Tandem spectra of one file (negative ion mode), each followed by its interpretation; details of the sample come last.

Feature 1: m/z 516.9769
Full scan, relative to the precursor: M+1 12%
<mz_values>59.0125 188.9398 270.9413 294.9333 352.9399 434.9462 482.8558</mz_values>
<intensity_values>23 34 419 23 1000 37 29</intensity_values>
Reads as inorganic or metal-containing ion. Eluted at 333 s.

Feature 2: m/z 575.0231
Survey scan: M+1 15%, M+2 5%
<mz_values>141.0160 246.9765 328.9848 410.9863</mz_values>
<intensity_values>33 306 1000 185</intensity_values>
Reads as inorganic or metal-containing ion. Eluted at 333 s.

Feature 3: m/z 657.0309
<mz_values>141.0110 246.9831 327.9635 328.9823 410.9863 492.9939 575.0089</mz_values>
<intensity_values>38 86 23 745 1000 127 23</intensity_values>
Reads as inorganic or metal-containing ion. Eluted at 333 s.

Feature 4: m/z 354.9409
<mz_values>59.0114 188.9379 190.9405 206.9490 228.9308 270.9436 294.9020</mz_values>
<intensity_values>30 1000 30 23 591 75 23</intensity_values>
Reads as inorganic or metal-containing ion. Eluted at 335 s.

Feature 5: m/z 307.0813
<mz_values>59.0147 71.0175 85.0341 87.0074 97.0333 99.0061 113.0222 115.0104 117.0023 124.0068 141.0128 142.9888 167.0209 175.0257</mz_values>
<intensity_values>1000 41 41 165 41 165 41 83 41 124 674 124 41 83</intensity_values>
Best ion formula, uncertain: C15H15O7-. Eluted at 336 s.

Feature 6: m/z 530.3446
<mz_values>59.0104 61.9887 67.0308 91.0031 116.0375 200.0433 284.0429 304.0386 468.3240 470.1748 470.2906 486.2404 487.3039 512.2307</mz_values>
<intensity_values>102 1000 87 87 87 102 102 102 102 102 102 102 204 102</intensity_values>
Low-mass fragments fit 67.0308 C3H3N2-. Formula candidates: C24H53NO9P- (48% of fragment height). Eluted at 337 s.

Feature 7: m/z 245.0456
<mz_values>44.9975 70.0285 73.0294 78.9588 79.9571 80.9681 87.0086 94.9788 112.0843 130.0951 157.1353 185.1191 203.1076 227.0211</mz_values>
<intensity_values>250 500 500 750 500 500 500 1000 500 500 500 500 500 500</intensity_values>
Low-mass fragments fit 87.0086 C3H3O3-, 73.0294 C3H5O2-. Eluted at 337 s.

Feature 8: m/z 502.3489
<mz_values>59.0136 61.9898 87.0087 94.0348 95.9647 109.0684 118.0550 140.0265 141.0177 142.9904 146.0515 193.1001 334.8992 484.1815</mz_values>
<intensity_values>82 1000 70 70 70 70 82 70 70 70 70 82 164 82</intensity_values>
Low-mass fragments fit 109.0684 C7H9O-, 87.0087 C3H3O3-, 59.0136 C2H3O2-. Eluted at 339 s.

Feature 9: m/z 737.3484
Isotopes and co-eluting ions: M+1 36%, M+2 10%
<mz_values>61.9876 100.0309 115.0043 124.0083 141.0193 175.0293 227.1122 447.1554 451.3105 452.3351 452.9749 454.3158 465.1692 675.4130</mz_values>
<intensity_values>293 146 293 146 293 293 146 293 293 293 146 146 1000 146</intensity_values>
Low-mass fragments fit 115.0043 C4H3O4-. Eluted at 339 s.

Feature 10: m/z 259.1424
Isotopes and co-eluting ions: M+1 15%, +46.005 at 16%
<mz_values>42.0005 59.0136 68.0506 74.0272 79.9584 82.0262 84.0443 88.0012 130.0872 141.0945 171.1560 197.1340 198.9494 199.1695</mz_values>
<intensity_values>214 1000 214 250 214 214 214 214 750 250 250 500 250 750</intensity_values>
Low-mass fragments fit 59.0136 C2H3O2-. Eluted at 339 s.

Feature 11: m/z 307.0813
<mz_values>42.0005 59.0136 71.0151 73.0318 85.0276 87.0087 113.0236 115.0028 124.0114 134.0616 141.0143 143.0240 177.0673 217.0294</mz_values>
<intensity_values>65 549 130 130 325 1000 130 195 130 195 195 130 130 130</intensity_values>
Best ion formula, uncertain: C15H15O7-. Eluted at 340 s.
Annotated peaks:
m/z 87.0087 C3H3O3-
m/z 71.0151 C3H3O2-
m/z 59.0136 C2H3O2-

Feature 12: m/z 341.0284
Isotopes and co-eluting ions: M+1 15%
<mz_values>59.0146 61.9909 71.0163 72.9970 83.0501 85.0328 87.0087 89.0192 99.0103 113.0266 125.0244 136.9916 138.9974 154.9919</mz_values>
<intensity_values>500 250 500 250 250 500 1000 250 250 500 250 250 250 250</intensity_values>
Low-mass fragments fit 113.0266 C5H5O3-, 99.0103 C4H3O3-, 87.0087 C3H3O3-, 59.0146 C2H3O2-. Eluted at 340 s.

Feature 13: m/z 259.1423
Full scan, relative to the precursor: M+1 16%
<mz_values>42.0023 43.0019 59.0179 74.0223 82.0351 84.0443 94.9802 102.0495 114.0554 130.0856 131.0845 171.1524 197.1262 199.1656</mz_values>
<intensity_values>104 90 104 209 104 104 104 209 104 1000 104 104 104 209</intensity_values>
Unassigned. Eluted at 340 s.

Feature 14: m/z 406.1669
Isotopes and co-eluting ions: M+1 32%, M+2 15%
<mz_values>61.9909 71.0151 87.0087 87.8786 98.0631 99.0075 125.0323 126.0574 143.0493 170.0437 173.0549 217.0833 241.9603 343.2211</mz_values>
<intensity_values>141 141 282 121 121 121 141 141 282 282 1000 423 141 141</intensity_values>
Low-mass fragments fit 98.0631 C5H8NO-, 87.0087 C3H3O3-, 71.0151 C3H3O2-. Eluted at 340 s.

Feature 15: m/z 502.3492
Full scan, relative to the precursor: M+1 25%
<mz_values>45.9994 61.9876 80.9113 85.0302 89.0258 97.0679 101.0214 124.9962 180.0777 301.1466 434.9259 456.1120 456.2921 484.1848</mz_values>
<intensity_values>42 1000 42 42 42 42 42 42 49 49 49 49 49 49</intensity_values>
Formula candidates: C30H48NO5- (45% of fragment height). Eluted at 340 s.

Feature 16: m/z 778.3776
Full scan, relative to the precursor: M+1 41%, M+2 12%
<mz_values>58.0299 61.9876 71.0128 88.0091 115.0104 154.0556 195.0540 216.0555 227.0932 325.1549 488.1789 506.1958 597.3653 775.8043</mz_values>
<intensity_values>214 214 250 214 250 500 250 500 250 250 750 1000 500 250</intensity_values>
Low-mass fragments fit 71.0128 C3H3O2-, 58.0299 C2H4NO-. Eluted at 340 s.

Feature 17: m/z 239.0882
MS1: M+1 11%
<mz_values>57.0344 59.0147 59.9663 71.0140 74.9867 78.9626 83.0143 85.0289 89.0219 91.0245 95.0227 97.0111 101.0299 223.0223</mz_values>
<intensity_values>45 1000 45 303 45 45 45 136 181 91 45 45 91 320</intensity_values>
Low-mass fragments fit 71.0140 C3H3O2-, 59.0147 C2H3O2-. Eluted at 341 s.

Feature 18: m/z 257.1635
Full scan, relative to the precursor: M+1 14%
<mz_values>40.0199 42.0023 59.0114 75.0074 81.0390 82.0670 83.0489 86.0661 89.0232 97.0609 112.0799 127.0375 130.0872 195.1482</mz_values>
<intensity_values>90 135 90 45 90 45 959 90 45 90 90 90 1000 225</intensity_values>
Low-mass fragments fit 40.0199 C2H2N-. Formula candidates: C11H21N4O3- (51% of fragment height). Eluted at 341 s.

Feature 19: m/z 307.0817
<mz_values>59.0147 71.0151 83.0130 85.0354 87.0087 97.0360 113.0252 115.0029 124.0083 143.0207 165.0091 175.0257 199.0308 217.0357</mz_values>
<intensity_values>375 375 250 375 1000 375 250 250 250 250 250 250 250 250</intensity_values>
Best ion formula, uncertain: C15H15O7-. Eluted at 341 s.

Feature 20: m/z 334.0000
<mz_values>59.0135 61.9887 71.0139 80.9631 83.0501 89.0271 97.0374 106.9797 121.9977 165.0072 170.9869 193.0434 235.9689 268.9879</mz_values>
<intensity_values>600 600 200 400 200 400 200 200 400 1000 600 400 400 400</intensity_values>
Low-mass fragments fit 71.0139 C3H3O2-, 59.0135 C2H3O2-. Formula candidates: C11H10Cl2N3O5- (96% of fragment height). Eluted at 342 s.

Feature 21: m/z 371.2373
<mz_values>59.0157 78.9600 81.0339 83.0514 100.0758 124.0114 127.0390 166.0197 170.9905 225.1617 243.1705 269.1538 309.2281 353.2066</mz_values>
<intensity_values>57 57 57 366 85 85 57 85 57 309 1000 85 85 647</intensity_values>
Low-mass fragments fit 59.0157 C2H3O2-. Formula candidates: C19H35N2O3S- (72% of fragment height). Eluted at 342 s.

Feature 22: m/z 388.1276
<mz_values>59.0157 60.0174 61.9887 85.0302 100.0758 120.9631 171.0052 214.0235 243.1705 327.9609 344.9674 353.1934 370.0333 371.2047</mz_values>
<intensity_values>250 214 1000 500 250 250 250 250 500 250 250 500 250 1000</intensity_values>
Low-mass fragments fit 59.0157 C2H3O2-. Eluted at 342 s.

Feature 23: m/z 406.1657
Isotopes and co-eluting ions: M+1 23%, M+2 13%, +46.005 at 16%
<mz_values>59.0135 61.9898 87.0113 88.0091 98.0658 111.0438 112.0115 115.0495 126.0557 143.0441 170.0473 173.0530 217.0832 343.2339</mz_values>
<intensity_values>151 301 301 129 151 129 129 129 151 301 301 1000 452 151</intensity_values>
Low-mass fragments fit 59.0135 C2H3O2-. Eluted at 342 s.

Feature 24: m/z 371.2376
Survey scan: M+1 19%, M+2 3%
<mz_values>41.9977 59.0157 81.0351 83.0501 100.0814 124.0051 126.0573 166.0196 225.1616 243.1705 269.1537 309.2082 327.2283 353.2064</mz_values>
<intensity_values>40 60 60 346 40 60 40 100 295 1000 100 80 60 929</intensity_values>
Low-mass fragments fit 59.0157 C2H3O2-. Formula candidates: C19H35N2O3S- (78% of fragment height). Eluted at 343 s.

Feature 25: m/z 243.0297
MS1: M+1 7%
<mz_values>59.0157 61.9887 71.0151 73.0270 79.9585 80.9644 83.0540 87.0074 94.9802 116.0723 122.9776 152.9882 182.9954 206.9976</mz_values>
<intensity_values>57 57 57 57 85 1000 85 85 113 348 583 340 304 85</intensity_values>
Low-mass fragments fit 71.0151 C3H3O2-, 59.0157 C2H3O2-. Eluted at 346 s.

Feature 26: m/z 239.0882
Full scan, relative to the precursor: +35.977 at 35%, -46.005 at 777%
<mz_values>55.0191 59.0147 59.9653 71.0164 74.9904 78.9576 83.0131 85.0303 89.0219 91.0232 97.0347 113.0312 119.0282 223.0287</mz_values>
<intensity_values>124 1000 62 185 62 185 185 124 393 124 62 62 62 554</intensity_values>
Low-mass fragments fit 59.0147 C2H3O2-, 55.0191 C3H3O-. Eluted at 346 s.

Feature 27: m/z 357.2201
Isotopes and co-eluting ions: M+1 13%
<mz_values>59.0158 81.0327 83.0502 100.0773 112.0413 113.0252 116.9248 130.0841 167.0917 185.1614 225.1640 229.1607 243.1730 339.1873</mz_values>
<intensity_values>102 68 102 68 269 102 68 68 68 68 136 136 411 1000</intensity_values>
Low-mass fragments fit 59.0158 C2H3O2-. Formula candidates: C18H33N2O3S- (85% of fragment height). Eluted at 346 s.

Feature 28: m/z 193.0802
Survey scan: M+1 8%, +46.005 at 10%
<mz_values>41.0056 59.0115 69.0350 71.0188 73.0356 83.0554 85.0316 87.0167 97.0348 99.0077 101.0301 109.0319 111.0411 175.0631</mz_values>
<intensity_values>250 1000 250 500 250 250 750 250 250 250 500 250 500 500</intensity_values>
No annotation. Eluted at 347 s.

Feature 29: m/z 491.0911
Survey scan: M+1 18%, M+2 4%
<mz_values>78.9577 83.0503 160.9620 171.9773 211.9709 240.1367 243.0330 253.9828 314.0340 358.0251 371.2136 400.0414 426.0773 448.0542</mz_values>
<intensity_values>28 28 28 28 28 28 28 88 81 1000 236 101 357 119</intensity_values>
Formula candidates: C21H19N2O12- (74% of fragment height). Eluted at 347 s.

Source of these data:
Organism: Haliotis discus hannai
Acquired on: ABI Sciex 5600 TripleTOF
Method: negative ion mode, HILIC
Treatment: 31 °C acute heat for 3 hours
Acclimation: 30 °C for 62 days
Material: hepatopancreas
Sample: heat exposure: group H exposure to 31°C for 3hours; chromatography: HILIC; Acquity UPLC BEH Amide (100 x 2.1mm, 1.7µm)
Project: Metabolomics Adaptation of Juvenile Pacific Abalone Haliotis discus hannai to Heat Stress
